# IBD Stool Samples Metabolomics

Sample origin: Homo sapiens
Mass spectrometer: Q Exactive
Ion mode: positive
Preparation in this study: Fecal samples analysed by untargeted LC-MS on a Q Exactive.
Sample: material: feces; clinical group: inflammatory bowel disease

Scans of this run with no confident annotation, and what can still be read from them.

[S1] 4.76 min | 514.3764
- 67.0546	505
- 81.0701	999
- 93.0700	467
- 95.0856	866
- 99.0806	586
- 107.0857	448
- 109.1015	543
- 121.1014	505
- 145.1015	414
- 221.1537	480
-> Small ions: 145.1015 C11H13+, 121.1014 C9H13+, 109.1015 C8H13+, 107.0857 C8H11+, 99.0806 C6H11O+, 95.0856 C7H11+, 93.0700 C7H9+, 81.0701 C6H9+, 67.0546 C5H7+. Tentative formulas, best first: C28H52NO7+, score 0.32. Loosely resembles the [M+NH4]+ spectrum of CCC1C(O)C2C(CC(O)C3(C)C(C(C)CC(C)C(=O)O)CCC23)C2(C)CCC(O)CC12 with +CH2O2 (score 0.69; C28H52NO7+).

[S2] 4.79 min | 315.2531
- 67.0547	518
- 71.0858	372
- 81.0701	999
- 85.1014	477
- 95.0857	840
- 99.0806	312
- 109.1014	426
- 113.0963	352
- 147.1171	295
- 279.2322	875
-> Likely formula C18H34O4 ([M+H]+, ion C18H35O4+).
Peak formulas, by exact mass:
- 279.2322: C18H31O2+ (loss of 2 H2O)
- 147.1171: C11H15+
- 113.0963: C7H13O+
- 109.1014: C8H13+
- 99.0806: C6H11O+
- 95.0857: C7H11+
- 85.1014: C6H13+
- 81.0701: C6H9+
- 71.0858: C5H11+
- 67.0547: C5H7+

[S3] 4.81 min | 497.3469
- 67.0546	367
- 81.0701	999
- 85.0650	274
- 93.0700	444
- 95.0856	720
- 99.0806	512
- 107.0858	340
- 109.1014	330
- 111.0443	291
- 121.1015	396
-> Best ion formula, uncertain: C28H49O7+. This scan alone may not settle the call.
Peak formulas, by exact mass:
- 121.1015: C9H13+
- 111.0443: C6H7O2+
- 109.1014: C8H13+
- 107.0858: C8H11+
- 99.0806: C6H11O+
- 95.0856: C7H11+
- 93.0700: C7H9+
- 85.0650: C5H9O+
- 81.0701: C6H9+
- 67.0546: C5H7+

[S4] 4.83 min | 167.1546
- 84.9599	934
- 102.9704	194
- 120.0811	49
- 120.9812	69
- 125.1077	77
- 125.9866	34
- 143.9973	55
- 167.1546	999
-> Best ion formula, uncertain: C10H19N2+. This spectrum alone may not be enough to confirm it. Much of the strong signal is not assigned to this ion.

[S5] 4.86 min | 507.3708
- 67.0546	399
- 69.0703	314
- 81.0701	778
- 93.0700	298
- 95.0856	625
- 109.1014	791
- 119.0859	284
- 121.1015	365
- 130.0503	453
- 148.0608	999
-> Ion formula C30H51O6+; adduct and structure open.
Peak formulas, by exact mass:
- 121.1015: C9H13+
- 119.0859: C9H11+
- 109.1014: C8H13+
- 95.0856: C7H11+
- 93.0700: C7H9+
- 81.0701: C6H9+
- 69.0703: C5H9+
- 67.0546: C5H7+

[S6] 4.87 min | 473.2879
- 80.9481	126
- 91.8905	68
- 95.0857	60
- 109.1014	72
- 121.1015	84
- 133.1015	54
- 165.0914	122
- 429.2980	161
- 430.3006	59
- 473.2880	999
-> Best ion formula, uncertain: C26H42NaO6+.
Peak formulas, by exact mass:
- 473.2880: C26H42NaO6+ (precursor)
- 429.2980: C25H42NaO4+ (loss of CO2)
- 165.0914: C10H13O2+
- 133.1015: C10H13+
- 121.1015: C9H13+
- 109.1014: C8H13+
- 95.0857: C7H11+

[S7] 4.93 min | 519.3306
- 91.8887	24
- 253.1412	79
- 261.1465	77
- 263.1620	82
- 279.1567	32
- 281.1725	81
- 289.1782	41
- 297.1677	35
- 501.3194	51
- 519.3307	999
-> Best ion formula, uncertain: C28H48NaO7+.
Peak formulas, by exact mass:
- 519.3307: C28H48NaO7+ (precursor)
- 501.3194: C28H46NaO6+ (loss of H2O)
- 297.1677: C14H26NaO5+
- 289.1782: C16H26NaO3+
- 281.1725: C14H26NaO4+
- 279.1567: C14H24NaO4+
- 263.1620: C14H24NaO3+
- 261.1465: C14H22NaO3+
- 253.1412: C12H22NaO4+

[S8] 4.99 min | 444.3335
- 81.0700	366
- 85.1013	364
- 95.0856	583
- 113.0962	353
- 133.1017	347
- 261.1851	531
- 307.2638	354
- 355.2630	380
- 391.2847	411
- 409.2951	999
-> Tentative formulas, best first: C24H46NO6+, score 0.52. Under C24H46NO6+: assigned ions: 409.2951 C24H41O5+, 391.2847 C24H39O4+, 355.2630 C24H35O2+, 307.2638 C20H35O2+, 133.1017 C10H13+, 113.0962 C7H13O+, 95.0856 C7H11+, 85.1013 C6H13+, 81.0700 C6H9+. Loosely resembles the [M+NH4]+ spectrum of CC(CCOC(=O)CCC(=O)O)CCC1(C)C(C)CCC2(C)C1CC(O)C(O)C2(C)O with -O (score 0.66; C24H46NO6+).

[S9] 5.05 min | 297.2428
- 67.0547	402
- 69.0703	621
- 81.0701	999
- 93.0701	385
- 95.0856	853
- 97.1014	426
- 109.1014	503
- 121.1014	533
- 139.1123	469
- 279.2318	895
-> Likely the lipid FA 18:2;O (C18H32O3, [M+H]+).
Peak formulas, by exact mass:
- 279.2318: C18H31O2+ (loss of H2O)
- 139.1123: C9H15O+
- 121.1014: C9H13+
- 109.1014: C8H13+
- 97.1014: C7H13+
- 95.0856: C7H11+
- 93.0701: C7H9+
- 81.0701: C6H9+
- 69.0703: C5H9+
- 67.0547: C5H7+

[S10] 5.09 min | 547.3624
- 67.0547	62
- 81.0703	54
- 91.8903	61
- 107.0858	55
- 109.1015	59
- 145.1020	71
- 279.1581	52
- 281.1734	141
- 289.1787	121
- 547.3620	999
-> Small ions: 145.1020 C11H13+, 109.1015 C8H13+, 107.0858 C8H11+, 81.0703 C6H9+, 67.0547 C5H7+.

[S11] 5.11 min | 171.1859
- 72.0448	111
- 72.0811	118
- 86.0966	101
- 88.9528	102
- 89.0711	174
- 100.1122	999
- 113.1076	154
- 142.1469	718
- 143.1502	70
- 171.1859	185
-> Likely formula C10H22N2 ([M+H]+, ion C10H23N2+).
Chance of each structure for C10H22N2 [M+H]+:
- 0.17 N,N,N',N'-tetraethylethene-1,2-diamine, CCN(C=CN(CC)CC)CC
- 0.83 other
Peak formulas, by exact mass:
- 171.1859: C10H23N2+ (precursor)
- 113.1076: C6H13N2+ (loss of C4H10)
- 100.1122: C6H14N+ (loss of C4H9N)
- 86.0966: C5H12N+ (loss of C5H11N)
- 72.0811: C4H10N+ (loss of C6H13N)

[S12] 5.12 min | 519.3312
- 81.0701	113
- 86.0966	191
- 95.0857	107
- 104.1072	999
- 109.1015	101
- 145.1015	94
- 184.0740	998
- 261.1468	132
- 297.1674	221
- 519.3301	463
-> Small ions: 145.1015 C11H13+, 109.1015 C8H13+, 104.1072 C5H14NO+, 95.0857 C7H11+, 86.0966 C5H12N+, 81.0701 C6H9+. Often a marker: 104.1072 (choline); isomers are possible.

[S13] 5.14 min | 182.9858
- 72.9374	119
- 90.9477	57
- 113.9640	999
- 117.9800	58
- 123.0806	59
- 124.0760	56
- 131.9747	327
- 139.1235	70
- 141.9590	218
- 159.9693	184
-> Likely inorganic or metal-containing ion.

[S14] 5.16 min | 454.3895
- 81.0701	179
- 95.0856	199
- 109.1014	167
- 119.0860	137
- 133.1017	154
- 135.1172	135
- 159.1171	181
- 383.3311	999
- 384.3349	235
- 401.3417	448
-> [M+NH4]+ of C27H48O4; a weak lead is 5beta-cholestane-3alpha,7alpha,12alpha,26-tetrol, CC(CO)CCCC(C)C1CCC2C3C(O)CC4CC(O)CCC4(C)C3CC(O)C12C or something close to it.
Chance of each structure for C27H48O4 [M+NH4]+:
- 0.11 5beta-cholestane-3alpha,7alpha,12alpha,26-tetrol, CC(CO)CCCC(C)C1CCC2C3C(O)CC4CC(O)CCC4(C)C3CC(O)C12C
- 0.89 other
Peak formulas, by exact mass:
- 401.3417: C27H45O2+ (loss of 2 H2O + NH3)
- 383.3311: C27H43O+ (loss of H9NO3)
- 159.1171: C12H15+
- 135.1172: C10H15+
- 133.1017: C10H13+
- 119.0860: C9H11+
- 109.1014: C8H13+
- 95.0856: C7H11+
- 81.0701: C6H9+

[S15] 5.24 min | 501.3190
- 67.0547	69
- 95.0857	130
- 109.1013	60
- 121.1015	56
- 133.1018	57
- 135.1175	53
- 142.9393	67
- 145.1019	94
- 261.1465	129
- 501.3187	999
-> Likely formula C28H46O6 ([M+Na]+, ion C28H46NaO6+). This scan alone may not settle the call.
Chance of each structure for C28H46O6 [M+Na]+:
- 0.06 CCCC(=O)OC1CCC2(C)C(C1)CC(O)C1C2CC(O)C2(C)C(C(C)CCC(=O)O)CCC12 (in silico)
- 0.05 CC(CCC(=O)OCC=CCO)C1CCC2C3C(O)CC4CC(O)CCC4(C)C3CC(O)C12C
- 0.89 other
Peak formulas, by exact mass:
- 501.3187: C28H46NaO6+ (precursor)
- 261.1465: C14H22NaO3+
- 145.1019: C11H13+
- 135.1175: C10H15+
- 133.1018: C10H13+
- 121.1015: C9H13+
- 109.1013: C8H13+
- 95.0857: C7H11+
- 67.0547: C5H7+

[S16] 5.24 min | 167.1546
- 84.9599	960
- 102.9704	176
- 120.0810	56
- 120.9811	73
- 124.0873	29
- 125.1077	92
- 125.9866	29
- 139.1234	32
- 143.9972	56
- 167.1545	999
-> Best ion formula, uncertain: C10H19N2+. This spectrum alone may not be enough to confirm it. Much of the strong signal is not assigned to this ion.

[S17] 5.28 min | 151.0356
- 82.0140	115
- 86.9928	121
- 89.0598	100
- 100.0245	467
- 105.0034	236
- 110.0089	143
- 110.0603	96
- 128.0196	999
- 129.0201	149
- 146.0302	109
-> Reads as magnesium adduct ion (MgC5H7N2O2+).

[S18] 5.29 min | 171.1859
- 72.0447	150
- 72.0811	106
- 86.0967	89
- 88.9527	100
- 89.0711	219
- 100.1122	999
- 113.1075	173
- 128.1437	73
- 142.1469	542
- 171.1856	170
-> Likely formula C10H22N2 ([M+H]+, ion C10H23N2+).
Chance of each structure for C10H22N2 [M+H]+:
- 0.17 N,N,N',N'-tetraethylethene-1,2-diamine, CCN(C=CN(CC)CC)CC
- 0.83 other
Peak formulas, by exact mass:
- 171.1856: C10H23N2+ (precursor)
- 128.1437: C8H18N+ (loss of C2H5N)
- 113.1075: C6H13N2+ (loss of C4H10)
- 100.1122: C6H14N+ (loss of C4H9N)
- 86.0967: C5H12N+ (loss of C5H11N)
- 72.0811: C4H10N+ (loss of C6H13N)

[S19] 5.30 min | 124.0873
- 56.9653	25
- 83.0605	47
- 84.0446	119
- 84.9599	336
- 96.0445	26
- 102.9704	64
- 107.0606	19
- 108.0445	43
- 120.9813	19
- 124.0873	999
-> Best ion formula, uncertain: C6H10N3+. This spectrum alone may not be enough to confirm it.

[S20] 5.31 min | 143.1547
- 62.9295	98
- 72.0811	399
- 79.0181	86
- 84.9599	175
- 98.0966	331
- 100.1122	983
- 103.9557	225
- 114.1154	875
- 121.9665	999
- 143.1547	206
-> Likely formula C8H18N2 ([M+H]+, ion C8H19N2+).
Peak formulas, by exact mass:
- 143.1547: C8H19N2+ (precursor)
- 100.1122: C6H14N+ (loss of C2H5N)
- 98.0966: C6H12N+ (loss of C2H7N)
- 72.0811: C4H10N+ (loss of C4H9N)

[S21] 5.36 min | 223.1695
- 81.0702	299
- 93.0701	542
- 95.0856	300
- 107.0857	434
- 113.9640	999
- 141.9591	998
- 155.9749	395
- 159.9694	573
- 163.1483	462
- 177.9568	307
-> Best ion formula, uncertain: C14H23O2+. Much of the strong signal is not assigned to this ion.

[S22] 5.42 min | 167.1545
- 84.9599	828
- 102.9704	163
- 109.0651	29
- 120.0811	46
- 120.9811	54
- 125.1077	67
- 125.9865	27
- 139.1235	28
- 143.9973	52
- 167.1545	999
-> Best ion formula, uncertain: C10H19N2+. This spectrum alone may not be enough to confirm it.

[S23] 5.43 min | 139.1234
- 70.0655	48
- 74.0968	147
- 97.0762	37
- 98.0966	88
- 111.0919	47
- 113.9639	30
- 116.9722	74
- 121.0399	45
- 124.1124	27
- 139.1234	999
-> Best ion formula, uncertain: C8H15N2+. This spectrum alone may not be enough to confirm it.
Peak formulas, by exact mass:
- 139.1234: C8H15N2+ (precursor)
- 111.0919: C6H11N2+ (loss of C2H4)
- 98.0966: C6H12N+ (loss of C2H3N)
- 97.0762: C5H9N2+ (loss of C3H6)
- 74.0968: C4H12N+ (loss of C4H3N)
- 70.0655: C4H8N+ (loss of C4H7N)

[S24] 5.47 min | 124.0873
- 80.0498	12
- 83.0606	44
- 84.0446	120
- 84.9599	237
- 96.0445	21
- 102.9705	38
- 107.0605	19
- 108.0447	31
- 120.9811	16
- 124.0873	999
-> Best ion formula, uncertain: C6H10N3+. This spectrum alone may not be enough to confirm it.

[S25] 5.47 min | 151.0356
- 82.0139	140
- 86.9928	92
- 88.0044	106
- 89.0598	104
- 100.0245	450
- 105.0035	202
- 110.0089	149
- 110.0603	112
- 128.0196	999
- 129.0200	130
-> Reads as magnesium adduct ion (MgC5H7N2O2+).

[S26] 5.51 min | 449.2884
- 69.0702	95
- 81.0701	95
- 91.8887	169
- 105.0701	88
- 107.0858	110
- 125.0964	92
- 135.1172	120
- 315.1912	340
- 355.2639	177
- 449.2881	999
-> Small ions: 135.1172 C10H15+, 125.0964 C8H13O+, 107.0858 C8H11+, 105.0701 C8H9+, 81.0701 C6H9+, 69.0702 C5H9+.

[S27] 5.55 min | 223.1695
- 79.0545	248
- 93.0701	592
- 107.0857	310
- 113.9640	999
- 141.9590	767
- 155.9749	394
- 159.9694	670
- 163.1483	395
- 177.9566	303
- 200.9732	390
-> Likely formula C14H22O2 ([M+H]+, ion C14H23O2+). Much of the strong signal is not assigned to this ion.

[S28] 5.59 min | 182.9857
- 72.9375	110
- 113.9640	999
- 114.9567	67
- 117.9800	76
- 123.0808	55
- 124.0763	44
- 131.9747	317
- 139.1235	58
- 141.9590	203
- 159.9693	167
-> Likely inorganic or metal-containing ion.

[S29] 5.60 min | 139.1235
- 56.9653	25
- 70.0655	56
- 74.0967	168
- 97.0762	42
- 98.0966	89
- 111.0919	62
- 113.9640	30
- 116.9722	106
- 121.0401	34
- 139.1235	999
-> Best ion formula, uncertain: C8H15N2+. This scan alone may not settle the call.
Peak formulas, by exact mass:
- 139.1235: C8H15N2+ (precursor)
- 111.0919: C6H11N2+ (loss of C2H4)
- 98.0966: C6H12N+ (loss of C2H3N)
- 97.0762: C5H9N2+ (loss of C3H6)
- 74.0967: C4H12N+ (loss of C4H3N)
- 70.0655: C4H8N+ (loss of C4H7N)

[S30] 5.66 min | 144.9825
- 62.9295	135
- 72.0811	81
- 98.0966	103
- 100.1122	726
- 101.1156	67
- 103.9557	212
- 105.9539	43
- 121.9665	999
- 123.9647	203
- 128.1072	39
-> Likely inorganic or metal-containing ion. This scan alone may not settle the call.

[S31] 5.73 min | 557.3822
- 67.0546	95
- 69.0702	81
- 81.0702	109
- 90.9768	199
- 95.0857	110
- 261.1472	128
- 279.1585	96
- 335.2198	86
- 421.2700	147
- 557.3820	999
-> Small ions: 95.0857 C7H11+, 81.0702 C6H9+, 69.0702 C5H9+, 67.0546 C5H7+.

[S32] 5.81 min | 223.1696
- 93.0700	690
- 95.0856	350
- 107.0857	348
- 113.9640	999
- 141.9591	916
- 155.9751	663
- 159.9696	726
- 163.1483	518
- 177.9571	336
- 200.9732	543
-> Best ion formula, uncertain: C14H23O2+. Much of the strong signal is not assigned to this ion.

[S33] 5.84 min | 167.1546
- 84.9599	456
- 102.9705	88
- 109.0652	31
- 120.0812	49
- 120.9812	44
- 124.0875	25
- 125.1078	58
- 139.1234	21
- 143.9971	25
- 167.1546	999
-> Best ion formula, uncertain: C10H19N2+. This spectrum alone may not be enough to confirm it.

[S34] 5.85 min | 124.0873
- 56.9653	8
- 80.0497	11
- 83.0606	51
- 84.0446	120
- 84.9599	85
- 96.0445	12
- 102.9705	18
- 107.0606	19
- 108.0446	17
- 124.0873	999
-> Best ion formula, uncertain: C6H10N3+. This spectrum alone may not be enough to confirm it.
